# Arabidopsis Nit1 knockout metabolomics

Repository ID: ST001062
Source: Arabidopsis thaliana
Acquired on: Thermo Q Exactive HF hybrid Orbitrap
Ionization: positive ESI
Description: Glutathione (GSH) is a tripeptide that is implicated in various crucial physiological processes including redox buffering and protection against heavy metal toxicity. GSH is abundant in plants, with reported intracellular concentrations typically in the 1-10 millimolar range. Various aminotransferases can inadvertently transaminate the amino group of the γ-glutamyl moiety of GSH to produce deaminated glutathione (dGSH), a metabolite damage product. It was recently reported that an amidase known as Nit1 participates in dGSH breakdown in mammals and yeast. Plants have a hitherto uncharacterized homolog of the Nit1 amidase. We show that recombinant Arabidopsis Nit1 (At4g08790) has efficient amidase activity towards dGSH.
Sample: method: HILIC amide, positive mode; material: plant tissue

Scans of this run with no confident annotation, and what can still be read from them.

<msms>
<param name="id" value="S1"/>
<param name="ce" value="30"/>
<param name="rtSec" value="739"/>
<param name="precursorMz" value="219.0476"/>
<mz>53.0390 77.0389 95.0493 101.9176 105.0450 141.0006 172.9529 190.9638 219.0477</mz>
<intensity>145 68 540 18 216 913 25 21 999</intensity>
<ann>"C4H5+" "C6H5+ phenyl" "C6H7O+" "" "" "C6H5O2S+ (*S(=O)(=O)c1ccccc1)" "" "" "C12H11O2S+ (precursor)"</ann>
</msms>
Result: Likely Diphenylsulfone, O=S(=O)(c1ccccc1)c1ccccc1 (C12H10O2S, [M+H]+). Estimated probability 0.90.
Ranked candidates for C12H10O2S [M+H]+: Diphenylsulfone, O=S(=O)(c1ccccc1)c1ccccc1 90%; not listed 10%

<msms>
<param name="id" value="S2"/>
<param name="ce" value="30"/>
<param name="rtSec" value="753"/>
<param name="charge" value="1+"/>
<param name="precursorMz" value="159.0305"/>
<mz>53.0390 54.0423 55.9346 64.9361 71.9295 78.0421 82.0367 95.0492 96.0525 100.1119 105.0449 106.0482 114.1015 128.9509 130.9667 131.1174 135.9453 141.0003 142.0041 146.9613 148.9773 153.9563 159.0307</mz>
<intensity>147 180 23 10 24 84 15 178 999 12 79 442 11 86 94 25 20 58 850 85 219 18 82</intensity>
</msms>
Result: Losses from the precursor: NH3 to 142.0041. Small ions: 95.0492 C6H7O+, 53.0390 C4H5+. No confident formula. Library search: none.

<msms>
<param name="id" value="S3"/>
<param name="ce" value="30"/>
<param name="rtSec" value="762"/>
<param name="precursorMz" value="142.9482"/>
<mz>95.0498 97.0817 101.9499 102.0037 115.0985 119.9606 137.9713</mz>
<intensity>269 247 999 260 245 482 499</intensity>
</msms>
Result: Likely inorganic or metal-containing ion. Estimated probability 0.80.

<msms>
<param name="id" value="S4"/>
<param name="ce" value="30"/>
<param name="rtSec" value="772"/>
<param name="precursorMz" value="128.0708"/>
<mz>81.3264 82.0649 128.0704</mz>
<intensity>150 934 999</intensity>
<ann>"" "C5H8N+" "C6H10NO2+ (precursor)"</ann>
</msms>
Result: Ion formula C6H10NO2+; adduct and structure open. This scan alone may not settle the call. Estimated probability 0.98.
Ranked candidates: O=C(O)C1=NCCCC1 as [M+H]+ 28%; Isoguvacine, O=C(O)C1=CCNCC1 as [M+H]+ 6%; O=C(O)C1CCC(O)CN1 as [M+H-H2O]+ 4%; 4-Methylene-proline, C=C1CNC(C(=O)O)C1 as [M+H]+ 4%; not listed 58%

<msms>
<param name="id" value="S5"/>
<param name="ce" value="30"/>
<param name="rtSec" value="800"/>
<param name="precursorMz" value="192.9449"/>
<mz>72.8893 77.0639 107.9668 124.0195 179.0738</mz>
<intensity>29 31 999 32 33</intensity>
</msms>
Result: Likely inorganic or metal-containing ion. Estimated probability 0.65.

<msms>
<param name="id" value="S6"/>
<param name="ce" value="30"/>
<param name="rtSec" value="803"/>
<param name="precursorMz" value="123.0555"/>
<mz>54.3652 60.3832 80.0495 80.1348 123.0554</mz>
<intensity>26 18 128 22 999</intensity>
<ann>"" "" "C5H6N+" "" "C6H7N2O+ (precursor)"</ann>
</msms>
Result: Tentatively Nicotinamide, NC(=O)c1cccnc1 (C6H6N2O, [M+H]+). This scan alone may not settle the call. Estimated probability 0.56.
Ranked candidates for C6H6N2O [M+H]+: Nicotinamide, NC(=O)c1cccnc1 56%; Isonicotinamide, NC(=O)c1ccncc1 11%; not listed 33%

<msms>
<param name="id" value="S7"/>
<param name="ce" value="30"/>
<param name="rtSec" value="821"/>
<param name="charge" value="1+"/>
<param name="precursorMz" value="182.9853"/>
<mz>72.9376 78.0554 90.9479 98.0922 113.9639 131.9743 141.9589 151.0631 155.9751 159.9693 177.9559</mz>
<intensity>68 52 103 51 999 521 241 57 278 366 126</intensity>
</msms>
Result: Likely inorganic or metal-containing ion. Estimated probability 0.80.

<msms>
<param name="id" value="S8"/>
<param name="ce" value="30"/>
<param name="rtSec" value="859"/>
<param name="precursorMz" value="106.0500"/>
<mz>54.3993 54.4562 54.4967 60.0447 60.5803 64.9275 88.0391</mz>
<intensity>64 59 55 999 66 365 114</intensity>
<ann>"" "" "" "C2H6NO+" "" "" "C3H6NO2+"</ann>
</msms>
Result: Tentatively SERINE, NC(CO)C(=O)O (C3H7NO3, [M+H]+). Likely class: Carboxylic acids and derivatives. Estimated probability 0.62.
Ranked candidates for C3H7NO3 [M+H]+: SERINE, NC(CO)C(=O)O 62%; not listed 38%

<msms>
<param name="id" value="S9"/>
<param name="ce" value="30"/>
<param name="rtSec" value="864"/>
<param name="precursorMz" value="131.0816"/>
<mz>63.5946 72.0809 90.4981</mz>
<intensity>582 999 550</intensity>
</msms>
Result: Ion formula C5H11N2O2+; adduct and structure open. Another ion of the same compound would help confirm this. Much of the strong signal is not assigned to this ion.

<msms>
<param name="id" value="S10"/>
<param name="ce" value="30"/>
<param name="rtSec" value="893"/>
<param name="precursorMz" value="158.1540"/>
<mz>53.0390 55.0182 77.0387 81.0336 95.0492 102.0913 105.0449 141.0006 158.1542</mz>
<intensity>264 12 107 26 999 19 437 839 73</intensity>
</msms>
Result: Ion formula probably C9H20NO+. This spectrum alone may not be enough to confirm it. Much of the strong signal is not assigned to this ion. The spectrum may be mixed.
